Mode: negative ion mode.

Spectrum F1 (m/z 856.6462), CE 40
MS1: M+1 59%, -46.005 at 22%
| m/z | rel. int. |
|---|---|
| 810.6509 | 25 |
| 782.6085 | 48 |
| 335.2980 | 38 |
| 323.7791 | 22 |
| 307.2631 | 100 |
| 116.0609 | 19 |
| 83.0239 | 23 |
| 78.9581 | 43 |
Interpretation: Composition C48H91NO9P-; not identified further. This scan alone may not settle the call. Retention time: 7.0 min.

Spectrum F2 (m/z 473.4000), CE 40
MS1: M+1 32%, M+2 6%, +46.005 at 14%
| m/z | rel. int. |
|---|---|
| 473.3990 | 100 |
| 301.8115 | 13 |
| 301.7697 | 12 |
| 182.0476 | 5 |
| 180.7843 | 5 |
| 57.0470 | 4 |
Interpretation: Tentative composition C31H53O3-. This scan alone may not settle the call. Retention time: 7.0 min.

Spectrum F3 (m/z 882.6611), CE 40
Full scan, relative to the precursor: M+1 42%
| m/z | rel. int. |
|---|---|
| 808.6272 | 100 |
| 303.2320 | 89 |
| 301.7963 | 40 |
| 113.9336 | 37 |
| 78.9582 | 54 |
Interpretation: Tentative composition C50H93NO9P-. This ion alone may not settle the call. Retention time: 7.0 min.

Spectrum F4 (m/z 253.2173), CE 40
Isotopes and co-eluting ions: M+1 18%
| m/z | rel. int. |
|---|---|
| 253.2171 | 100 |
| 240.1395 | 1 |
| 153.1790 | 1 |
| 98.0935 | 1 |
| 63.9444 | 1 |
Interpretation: Tentative composition C16H29O2-. May be an in-source fragment. Retention time: 7.0 min.

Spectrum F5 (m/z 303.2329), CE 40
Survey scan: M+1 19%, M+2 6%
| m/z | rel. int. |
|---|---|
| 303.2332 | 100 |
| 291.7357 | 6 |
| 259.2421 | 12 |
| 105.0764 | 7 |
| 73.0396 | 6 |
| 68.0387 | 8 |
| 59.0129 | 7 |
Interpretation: Tentative composition C20H31O2-. May be an in-source fragment. Retention time: 7.0 min.

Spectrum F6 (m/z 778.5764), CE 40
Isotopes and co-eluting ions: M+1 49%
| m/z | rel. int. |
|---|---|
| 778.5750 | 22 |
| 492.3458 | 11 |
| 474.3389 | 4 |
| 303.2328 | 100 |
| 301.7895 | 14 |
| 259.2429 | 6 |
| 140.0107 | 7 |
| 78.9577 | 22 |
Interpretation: Likely the lipid PE 40:3 (C45H84NO8P, [M-H-H2O]-). This ion alone may not settle the call. Retention time: 7.1 min.
Annotated peaks: m/z 140.0107 C2H7NO4P-; m/z 259.2429 C19H31-; m/z 303.2328 C20H31O2-; m/z 492.3458 C25H51NO6P-; m/z 778.5750 C45H81NO7P- (precursor)

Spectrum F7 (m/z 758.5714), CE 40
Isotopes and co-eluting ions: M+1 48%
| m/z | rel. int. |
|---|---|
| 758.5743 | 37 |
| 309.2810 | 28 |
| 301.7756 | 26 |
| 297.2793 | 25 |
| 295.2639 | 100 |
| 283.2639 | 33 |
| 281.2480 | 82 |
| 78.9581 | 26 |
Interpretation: Likely formula C42H82NO8P ([M-H]-, ion C42H81NO8P-). Class: Glycerophospholipids. Retention time: 7.1 min.
Annotated peaks: m/z 78.9581 O3P-; m/z 281.2480 C18H33O2-; m/z 283.2639 C18H35O2-; m/z 295.2639 C19H35O2-; m/z 297.2793 C19H37O2-; m/z 758.5743 C42H81NO8P- (precursor)

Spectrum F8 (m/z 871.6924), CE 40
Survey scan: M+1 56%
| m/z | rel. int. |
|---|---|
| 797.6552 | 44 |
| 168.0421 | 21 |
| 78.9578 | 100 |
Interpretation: Likely formula C47H93N2O6P ([M+CH3COO]-, ion C49H96N2O8P-). Retention time: 7.1 min.

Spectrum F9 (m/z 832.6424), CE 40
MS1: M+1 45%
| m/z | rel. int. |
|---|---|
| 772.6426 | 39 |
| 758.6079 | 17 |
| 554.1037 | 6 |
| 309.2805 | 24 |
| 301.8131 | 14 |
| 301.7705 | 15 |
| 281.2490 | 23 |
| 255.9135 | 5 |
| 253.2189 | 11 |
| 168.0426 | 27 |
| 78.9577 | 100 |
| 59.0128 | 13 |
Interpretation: Composition C46H91NO9P-; not identified further. This scan alone may not settle the call. Retention time: 7.1 min.

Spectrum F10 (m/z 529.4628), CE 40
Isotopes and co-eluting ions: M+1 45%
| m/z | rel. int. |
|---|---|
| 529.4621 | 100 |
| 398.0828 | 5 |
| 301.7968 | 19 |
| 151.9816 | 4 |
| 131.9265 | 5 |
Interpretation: Tentative composition C35H61O3-. This scan alone may not settle the call. Retention time: 7.1 min.

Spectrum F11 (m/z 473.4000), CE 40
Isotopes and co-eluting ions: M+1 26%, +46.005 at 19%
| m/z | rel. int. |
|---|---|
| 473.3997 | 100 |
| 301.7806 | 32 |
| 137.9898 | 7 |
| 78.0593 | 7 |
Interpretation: Tentative composition C31H53O3-. This scan alone may not settle the call. Retention time: 7.1 min.

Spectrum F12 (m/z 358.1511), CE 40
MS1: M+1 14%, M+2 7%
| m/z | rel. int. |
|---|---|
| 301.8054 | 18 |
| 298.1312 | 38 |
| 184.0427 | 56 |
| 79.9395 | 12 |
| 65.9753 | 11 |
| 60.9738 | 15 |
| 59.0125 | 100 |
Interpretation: Tentative composition C16H24NO8-. Retention time: 7.1 min.

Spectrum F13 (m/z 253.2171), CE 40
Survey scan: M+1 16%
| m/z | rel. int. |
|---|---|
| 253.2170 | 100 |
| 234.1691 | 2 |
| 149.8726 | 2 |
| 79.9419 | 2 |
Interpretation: Tentative composition C16H29O2-. This scan alone may not settle the call. Retention time: 7.1 min.

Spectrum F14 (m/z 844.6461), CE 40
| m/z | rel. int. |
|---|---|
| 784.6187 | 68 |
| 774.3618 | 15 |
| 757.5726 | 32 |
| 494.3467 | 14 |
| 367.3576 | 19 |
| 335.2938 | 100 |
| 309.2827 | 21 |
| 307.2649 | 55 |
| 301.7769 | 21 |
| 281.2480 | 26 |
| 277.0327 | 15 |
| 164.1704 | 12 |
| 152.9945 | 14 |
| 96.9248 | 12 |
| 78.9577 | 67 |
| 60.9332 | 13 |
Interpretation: Tentative composition C47H91NO9P-. Retention time: 7.1 min.

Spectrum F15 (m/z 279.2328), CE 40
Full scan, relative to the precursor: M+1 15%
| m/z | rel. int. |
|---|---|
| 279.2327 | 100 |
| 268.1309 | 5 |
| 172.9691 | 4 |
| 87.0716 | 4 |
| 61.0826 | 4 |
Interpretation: Composition C18H31O2-; not identified further. May be an in-source fragment. Retention time: 7.1 min.

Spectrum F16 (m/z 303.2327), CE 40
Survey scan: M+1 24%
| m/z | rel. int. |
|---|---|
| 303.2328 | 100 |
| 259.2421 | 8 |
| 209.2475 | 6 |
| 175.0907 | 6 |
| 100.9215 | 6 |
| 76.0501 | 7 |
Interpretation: Tentative composition C20H31O2-. This scan alone may not settle the call. Retention time: 7.1 min.

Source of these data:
Sample origin: Homo sapiens; Rickettsia parkeri
Acquired on: Thermo Q Exactive HF hybrid Orbitrap
Strain: A549
Time: 4 days
Treatment: Rickettsia parkeri infection
Material: A549 cells
Project: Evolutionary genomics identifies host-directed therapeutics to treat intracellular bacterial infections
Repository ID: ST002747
